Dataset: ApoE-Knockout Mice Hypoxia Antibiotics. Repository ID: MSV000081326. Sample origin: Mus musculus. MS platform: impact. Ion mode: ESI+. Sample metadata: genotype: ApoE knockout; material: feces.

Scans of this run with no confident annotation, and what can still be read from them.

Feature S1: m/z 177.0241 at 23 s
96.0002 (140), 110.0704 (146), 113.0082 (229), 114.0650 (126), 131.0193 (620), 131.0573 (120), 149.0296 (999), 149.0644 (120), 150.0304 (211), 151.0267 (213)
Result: Precursor loses CO to 149.0296, CH2O2 to 131.0193, CH2O2 + H2O to 113.0082. No confident formula. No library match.

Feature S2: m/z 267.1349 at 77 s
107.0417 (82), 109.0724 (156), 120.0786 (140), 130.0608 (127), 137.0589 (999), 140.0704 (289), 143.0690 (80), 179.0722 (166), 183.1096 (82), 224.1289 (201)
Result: Precursor loses HNCO to 224.1289. No confident formula. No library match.

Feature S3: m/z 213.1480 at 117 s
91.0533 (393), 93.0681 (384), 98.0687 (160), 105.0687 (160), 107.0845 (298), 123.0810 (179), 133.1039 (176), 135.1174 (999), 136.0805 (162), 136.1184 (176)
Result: Best ion formula, uncertain: C12H21O3+.

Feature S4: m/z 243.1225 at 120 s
91.0539 (388, C7H7+ loss of C5H12O5), 105.0687 (194), 107.0846 (182, C8H11+ loss of C4H8O5), 117.0683 (215), 119.0848 (999, C9H11+ loss of C3H8O5), 120.0856 (195), 133.0643 (152, C9H9O+ loss of C3H10O4), 133.1009 (215, C10H13+ loss of C2H6O5), 137.0957 (392, C9H13O+ loss of C3H6O4), 161.0944 (270)
Result: C12H19O5+; most likely C12H18O5 as [M+H]+. No structure assigned. (p = 0.71)

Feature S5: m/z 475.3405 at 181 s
145.1005 (591, C11H13+), 147.1156 (611), 149.0961 (999, C10H13O+), 159.1169 (521, C12H15+), 161.1328 (764, C12H17+), 173.1300 (617), 175.1474 (897, C13H19+), 185.1319 (568, C14H17+), 187.1461 (619), 233.1533 (501, C15H21O2+)
Result: C29H47O5+; most likely C29H46O5 as [M+H]+. No structure assigned. (p = 0.84)

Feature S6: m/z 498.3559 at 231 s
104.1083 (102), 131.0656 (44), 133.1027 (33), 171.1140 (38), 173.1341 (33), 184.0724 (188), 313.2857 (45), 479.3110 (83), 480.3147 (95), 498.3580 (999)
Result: Best ion formula, uncertain: C24H53NO7P+.

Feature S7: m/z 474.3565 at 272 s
133.0998 (420), 149.0948 (562), 149.1300 (609), 159.1161 (441, C12H15+), 161.1327 (500, C12H17+), 175.1471 (535, C13H19+), 177.1623 (999), 189.1640 (509, C14H21+), 199.1489 (621, C15H19+), 439.3231 (443, C29H43O3+ loss of H2O + NH3)
Result: C29H48NO4+; most likely C29H44O4 as [M+NH4]+. No structure assigned. (p = 0.93).
Chance of each structure for C29H44O4 [M+NH4]+: CC(C)=CCCC1=C2C(CC3(C)C2CC(O)C2C4(C)CCC(O)C(C)C4CCC23C)OC1=O, p=0.13 | CC12CCC(C(=O)O)CC1C1=CC(=O)C3C4(C)CCC(O)C(C)(C)C4CCC3(C)C1(C)CC2, p=0.05 | other, p=0.82

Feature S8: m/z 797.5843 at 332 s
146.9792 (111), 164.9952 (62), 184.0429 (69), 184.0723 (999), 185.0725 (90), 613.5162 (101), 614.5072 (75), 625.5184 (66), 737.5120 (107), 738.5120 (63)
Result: Best ion formula, uncertain: C45H83NO8P+.

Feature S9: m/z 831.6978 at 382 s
86.0976 (49), 124.9967 (65), 146.9803 (118), 184.0740 (999, C5H15NO4P+), 185.0778 (185), 273.1424 (52), 282.2742 (81), 461.2978 (48), 648.4653 (70), 773.4857 (60)
Result: Probably SM 42:1;O3, C47H95N2O7P, as [M+H]+. This scan alone may not settle the call. (p = 0.70)
